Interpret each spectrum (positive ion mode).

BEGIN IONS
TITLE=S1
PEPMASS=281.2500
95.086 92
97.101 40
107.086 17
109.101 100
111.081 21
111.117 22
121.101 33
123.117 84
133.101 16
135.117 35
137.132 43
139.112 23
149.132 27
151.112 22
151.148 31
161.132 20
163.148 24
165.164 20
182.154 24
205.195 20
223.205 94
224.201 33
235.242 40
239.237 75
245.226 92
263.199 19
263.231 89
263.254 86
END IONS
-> No confident formula. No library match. Observed at 1056 s.

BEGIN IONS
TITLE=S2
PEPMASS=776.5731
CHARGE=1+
97.101 6 C7H13+
111.117 3
117.091 19 C6H13O2+
131.070 6 C6H11O3+
133.086 100 C6H13O3+
175.098 2
177.112 18 C8H17O4+
184.074 4
END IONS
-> Tentatively CCCCCCCCCCCCOCCOCCOCCOCCOCCOCCOCCOCCOCCOCCOCCOCCOCCO or a related isomer (C38H78O14, [M+NH4]+). Class: Organooxygen compounds. Observed at 1063 s.
Chance of each structure for C38H78O14 [M+NH4]+: CCCCCCCCCCCCOCCOCCOCCOCCOCCOCCOCCOCCOCCOCCOCCOCCOCCO (56%); something else (44%)

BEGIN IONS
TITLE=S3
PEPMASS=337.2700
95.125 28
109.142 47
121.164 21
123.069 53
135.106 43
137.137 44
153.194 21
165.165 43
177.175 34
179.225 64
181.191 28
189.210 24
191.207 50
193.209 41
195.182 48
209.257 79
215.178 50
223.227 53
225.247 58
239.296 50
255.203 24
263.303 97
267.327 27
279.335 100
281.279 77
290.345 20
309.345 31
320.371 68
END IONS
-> Tentative composition C21H37O3+. This scan alone may not settle the call. Much of the strong signal is not assigned to this ion. Observed at 1045 s.

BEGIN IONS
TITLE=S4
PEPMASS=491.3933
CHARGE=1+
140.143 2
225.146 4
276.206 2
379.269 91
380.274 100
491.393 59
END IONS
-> Ranked ion formulas (unconfirmed): C27H55O7+ 0.49. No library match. Observed at 1066 s.

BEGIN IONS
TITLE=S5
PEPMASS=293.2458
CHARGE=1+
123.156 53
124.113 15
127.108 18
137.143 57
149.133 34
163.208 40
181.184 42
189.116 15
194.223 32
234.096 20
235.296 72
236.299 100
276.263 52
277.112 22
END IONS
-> No confident formula. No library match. Observed at 1059 s.

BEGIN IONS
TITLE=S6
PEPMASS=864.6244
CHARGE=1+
97.101 5 C7H13+
99.117 2
103.039 2
111.117 4 C8H15+
117.091 19 C6H13O2+
120.966 3
131.070 8 C6H11O3+
133.086 100 C6H13O3+
169.194 2
175.095 3
177.112 25 C8H17O4+
207.998 21
221.138 3
281.245 2
524.234 2
657.581 4
679.565 4
END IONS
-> Likely formula C42H86O16 ([M+NH4]+, ion C42H90NO16+). Observed at 1046 s.
Chance of each structure for C42H86O16 [M+NH4]+: CCCCCCCCCCCCOCCOCCOCCOCCOCCOCCOCCOCCOCCOCCOCCOCCOCCOCCOCCO (45%); something else (55%)

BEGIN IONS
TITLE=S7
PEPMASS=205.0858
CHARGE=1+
107.049 9 C7H7O+ (C5H6O2 lost)
107.085 4
109.101 4
121.101 8 C9H13+ (C3O3 lost)
135.080 100 C9H11O+ (C3H2O2 lost)
135.117 9
148.112 3
149.060 6 C9H9O2+ (C3H4O lost)
149.096 11 C10H13O+ (C2O2 lost)
149.132 11
159.080 6 C11H11O+ (CH2O2 lost)
159.117 2
163.075 4
163.111 5
163.148 4
177.055 2
177.091 17 C11H13O2+ (CO lost)
177.127 21
187.112 5
205.087 18 C12H13O3+ precursor
END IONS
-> Tentative composition C12H13O3+. Observed at 1061 s.
Chance of each structure for C12H14O4 [M+H-H2O]+: 4-(4-ethoxyphenyl)-4-oxobutanoic acid, CCOc1ccc(C(=O)CCC(=O)O)cc1 (17%); something else (83%)

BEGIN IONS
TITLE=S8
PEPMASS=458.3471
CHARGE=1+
103.039 100 C4H7O3+
121.065 23 C8H9O+
133.086 10
147.065 3
147.080 4 C10H11O+
165.091 31 C10H13O2+
209.117 7 C12H17O3+
233.190 6 C16H25O+
235.117 3
247.205 2
277.216 12
291.231 3
315.180 9 C16H27O6+
329.159 8
END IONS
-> Tentatively CCCCCCC(C)(C)c1ccc(OCCOCCOCCOCCOCCO)cc1 or a related isomer (C25H44O6, [M+NH4]+). Class: Benzene and substituted derivatives. Observed at 1062 s.
Chance of each structure for C25H44O6 [M+NH4]+: CCCCCCC(C)(C)c1ccc(OCCOCCOCCOCCOCCO)cc1 (39%); CCCCCCCCCc1ccc(OCCOCCOCCOCCOCCO)cc1 (16%); something else (45%)

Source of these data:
Source: Homo sapiens
Acquired on: LTQ Orbitrap Velos
Run details: treatment: mock infection; method: lipidomics LC-MS/MS positive mode, HSS T3 column, LTQ Orbitrap Velos; material: primary human airway epithelial cells; time: 12 h
Study: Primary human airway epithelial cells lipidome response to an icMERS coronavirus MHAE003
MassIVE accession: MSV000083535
